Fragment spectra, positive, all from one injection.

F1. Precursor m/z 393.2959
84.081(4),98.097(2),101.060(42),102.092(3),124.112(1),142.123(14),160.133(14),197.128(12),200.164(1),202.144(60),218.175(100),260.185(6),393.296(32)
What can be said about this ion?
Candidate ion formulas, none certain: C19H41N2O6+ (100% of fragment height). If C19H41N2O6+: fragment formulas: 218.175 C11H24NO3+, 202.144 C10H20NO3+, 160.133 C8H18NO2+, 101.060 C5H9O2+. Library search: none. Retention 164 s.

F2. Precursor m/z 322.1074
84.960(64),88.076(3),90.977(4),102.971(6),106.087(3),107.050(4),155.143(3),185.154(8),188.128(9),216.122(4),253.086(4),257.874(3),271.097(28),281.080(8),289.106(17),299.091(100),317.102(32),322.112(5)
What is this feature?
Probably not a sample metabolite as such: calcium adduct ion, CaC13H20N3O4+. Estimated probability 0.53. Retention 166 s.

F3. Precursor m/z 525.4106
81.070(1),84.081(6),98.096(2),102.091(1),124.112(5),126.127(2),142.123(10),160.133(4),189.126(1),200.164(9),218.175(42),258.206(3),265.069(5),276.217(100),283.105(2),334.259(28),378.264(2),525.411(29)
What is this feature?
Fragments: 334.259 C17H36NO5+, 276.217 C14H30NO4+, 218.175 C11H24NO3+. C26H57N2O8+; most likely C26H56N2O8 as [M+H]+. No structure assigned. Class: Organooxygen compounds. Estimated probability 0.80. Retention 167 s.
Chance of each structure for C26H56N2O8 [M+H]+: CC(O)COC(C)CN(CCN(CC(C)OCC(C)O)CC(C)OCC(C)O)CC(C)OCC(C)O (0.48); CC(CO)OCC(C)N(CCN(CC(C)OC(C)CO)C(C)COC(C)CO)CC(C)OC(C)CO (0.04); something else (0.48)

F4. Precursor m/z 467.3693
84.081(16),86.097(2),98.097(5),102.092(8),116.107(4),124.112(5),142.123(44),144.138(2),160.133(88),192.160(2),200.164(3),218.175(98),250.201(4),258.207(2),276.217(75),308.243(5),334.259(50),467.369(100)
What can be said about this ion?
Fragments with one fitting formula: 98.097 C6H12N+, 84.081 C5H10N+. Commonly read as 84.081 (lysine or pipecolate immonium), though other structures fit. No confident formula. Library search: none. Retention 165 s.

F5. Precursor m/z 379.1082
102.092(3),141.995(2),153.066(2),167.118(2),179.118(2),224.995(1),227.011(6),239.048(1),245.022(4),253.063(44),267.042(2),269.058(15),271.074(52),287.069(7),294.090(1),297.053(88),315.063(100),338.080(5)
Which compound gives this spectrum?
Probably not a sample metabolite as such: iron adduct ion, FeC17H25NO5+. Estimated probability 0.65. Retention 162 s.

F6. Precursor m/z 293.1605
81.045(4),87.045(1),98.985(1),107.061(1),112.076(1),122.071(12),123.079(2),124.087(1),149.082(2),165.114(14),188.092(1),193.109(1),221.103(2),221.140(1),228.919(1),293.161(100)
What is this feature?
Candidate ion formulas, none certain: C14H21N4O3+ (92% of fragment height). Top candidate: [M+H]+ of C14H20N4O3. If C14H21N4O3+: assigned ions: 221.103 C10H13N4O2+, 165.114 C8H13N4+, 122.071 C6H8N3+, 81.045 C4H5N2+. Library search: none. Retention 163 s.

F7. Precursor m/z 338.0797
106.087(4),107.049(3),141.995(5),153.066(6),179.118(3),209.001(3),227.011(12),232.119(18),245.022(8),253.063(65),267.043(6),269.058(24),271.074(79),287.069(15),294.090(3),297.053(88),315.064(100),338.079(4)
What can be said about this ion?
Probably not a sample metabolite as such: iron adduct ion, FeC13H20N3O4+. A better scan would help confirm this. Estimated probability 0.75. Retention 168 s.

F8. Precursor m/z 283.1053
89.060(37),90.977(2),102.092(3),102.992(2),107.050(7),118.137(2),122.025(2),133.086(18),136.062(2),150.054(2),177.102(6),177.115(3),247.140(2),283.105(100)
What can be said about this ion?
Fragment formulas: 177.102 C10H13N2O+, 122.025 C6H4NO2+, 107.050 C7H7O+, 102.092 C5H12NO+. C14H16N2NaO3+; most likely C14H16N2O3 as [M+Na]+. No structure assigned. Estimated probability 0.82. Retention 163 s.
Chance of each structure for C14H16N2O3 [M+Na]+: cyclo(tyrosyl-prolyl), O=C1NC(Cc2ccc(O)cc2)C(=O)N2CCCC12 (0.30); something else (0.70)

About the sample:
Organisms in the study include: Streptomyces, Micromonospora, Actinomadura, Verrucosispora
MS platform: Q Exactive
Method: Q Exactive, C18, positive mode
Medium: medium A1
Strain: PTE-003
Extract: ethyl acetate
Material: bacterial culture crude extract
Time: 7 days
Title: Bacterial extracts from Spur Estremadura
